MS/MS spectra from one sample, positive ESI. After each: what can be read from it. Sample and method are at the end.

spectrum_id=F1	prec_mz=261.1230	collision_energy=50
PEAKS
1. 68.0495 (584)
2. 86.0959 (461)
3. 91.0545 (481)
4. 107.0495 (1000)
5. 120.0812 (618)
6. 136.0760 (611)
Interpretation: [M+H]+ of C14H16N2O3; probably cyclo(tyrosyl-prolyl), O=C1NC(Cc2ccc(O)cc2)C(=O)N2CCCC12 or a near isomer. (p = 0.86). Observed at 1178 s.
Peak formulas, by exact mass: 136.0760 C8H10NO+; 120.0812 C8H10N+; 107.0495 C7H7O+; 91.0545 C7H7+; 86.0959 C5H12N+; 68.0495 C4H6N+
Chance of each structure for C14H16N2O3 [M+H]+: cyclo(tyrosyl-prolyl), O=C1NC(Cc2ccc(O)cc2)C(=O)N2CCCC12: 0.35; O=C1NC2CCCN(C2=O)C1Cc1ccc(O)cc1: 0.04; other: 0.61

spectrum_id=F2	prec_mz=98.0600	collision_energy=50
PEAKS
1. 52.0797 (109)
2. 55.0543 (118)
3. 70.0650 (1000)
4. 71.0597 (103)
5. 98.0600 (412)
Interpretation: C5H8NO+; most likely C5H7NO as [M+H]+. No structure assigned. (p = 0.83). Observed at 1178 s.
Peak formulas, by exact mass: 98.0600 C5H8NO+ precursor; 70.0650 C4H8N+ (loss of CO); 55.0543 C4H7+ (loss of HNCO)
Chance of each structure for C5H9NO2 [M+H-H2O]+: Proline, O=C(O)C1CCCN1: 0.19; other: 0.81

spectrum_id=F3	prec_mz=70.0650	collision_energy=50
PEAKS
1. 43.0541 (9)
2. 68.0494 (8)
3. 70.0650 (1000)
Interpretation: Composition C4H8N+; not identified further. (p = 0.99). Observed at 1179 s.
Peak formulas, by exact mass: 70.0650 C4H8N+ precursor; 43.0541 C3H7+ (loss of HCN)

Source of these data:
Organism or sample type: Escherichia coli
Instrument: Thermo Orbitrap Exploris 240
Material: culture supernatant
Time: 2 h
Dose: 4x MIC
Strain: clinical isolate
Project: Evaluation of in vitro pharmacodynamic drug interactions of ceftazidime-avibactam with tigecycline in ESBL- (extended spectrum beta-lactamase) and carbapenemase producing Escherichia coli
